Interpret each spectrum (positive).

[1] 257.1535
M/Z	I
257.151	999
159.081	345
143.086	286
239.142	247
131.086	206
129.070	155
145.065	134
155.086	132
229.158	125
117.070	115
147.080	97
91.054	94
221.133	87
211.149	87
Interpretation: Neutral losses: H2O to 239.142, CO to 229.158, 2 H2O to 221.133, CH2O2 to 211.149. By mass alone: 155.086 C12H11+, 143.086 C11H11+, 131.086 C10H11+, 129.070 C10H9+, 117.070 C9H9+, 91.054 C7H7+. Possible markers: 91.054 (benzyl or tropylium). Observed at 10.8 min. CE 32.

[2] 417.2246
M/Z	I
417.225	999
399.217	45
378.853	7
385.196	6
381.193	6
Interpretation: Ion C22H34NaO6+, likely [M+Na]+ of C22H34O6; structure open. Observed at 10.9 min. CE 32.

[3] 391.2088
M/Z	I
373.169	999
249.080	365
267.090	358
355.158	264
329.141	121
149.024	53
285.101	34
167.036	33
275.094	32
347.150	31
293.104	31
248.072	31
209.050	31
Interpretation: Ion formula probably C20H32NaO6+. This scan alone may not settle the call. The spectrum may be mixed. Observed at 10.8 min. CE 32.

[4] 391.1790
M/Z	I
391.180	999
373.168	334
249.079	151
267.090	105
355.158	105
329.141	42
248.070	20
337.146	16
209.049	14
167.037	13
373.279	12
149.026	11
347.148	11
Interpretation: Candidate ion formulas, none certain: C19H24FN4O4+ (76% of fragment height). Neutral losses: H2O to 373.168, 2 H2O to 355.158. Observed at 10.8 min. CE 32.

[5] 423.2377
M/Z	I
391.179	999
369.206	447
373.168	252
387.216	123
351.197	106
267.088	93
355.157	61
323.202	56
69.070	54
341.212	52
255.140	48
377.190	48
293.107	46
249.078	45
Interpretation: Ion formula probably C23H35O7+. This scan alone may not settle the call. Some main peaks are unassigned, so the spectrum may be mixed. Observed at 10.8 min. CE 32.

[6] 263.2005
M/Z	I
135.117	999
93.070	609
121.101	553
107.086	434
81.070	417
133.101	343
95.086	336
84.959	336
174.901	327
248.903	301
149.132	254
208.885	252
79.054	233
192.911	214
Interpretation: Candidate ion formulas, none certain: C17H27O2+ (72% of fragment height). Under C17H27O2+: assigned ions: 149.132 C11H17+, 135.117 C10H15+, 133.101 C10H13+, 121.101 C9H13+, 107.086 C8H11+, 95.086 C7H11+, 93.070 C7H9+, 81.070 C6H9+, 79.054 C6H7+. Observed at 10.8 min. CE 32.

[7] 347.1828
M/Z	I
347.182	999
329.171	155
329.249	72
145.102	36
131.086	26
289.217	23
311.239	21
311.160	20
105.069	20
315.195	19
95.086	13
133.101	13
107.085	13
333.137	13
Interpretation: Ion C18H28NaO5+, likely [M+Na]+ of C18H28O5; structure open. Observed at 10.8 min. CE 32.

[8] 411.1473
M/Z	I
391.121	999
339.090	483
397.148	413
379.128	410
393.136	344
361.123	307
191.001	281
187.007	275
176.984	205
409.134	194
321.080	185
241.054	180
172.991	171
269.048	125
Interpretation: Neutral losses: H2O to 393.136. The spectrum may be mixed. Observed at 10.8 min. CE 32.

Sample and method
MS platform: Thermo Q Exactive HF-X Orbitrap
Sample metadata: run type: pooled QC; material: Seminal plasma; chromatography: Reversed phase; Acquity UPLC HSS T3 C18 (100 x 2.1mm, 1.8um)
Data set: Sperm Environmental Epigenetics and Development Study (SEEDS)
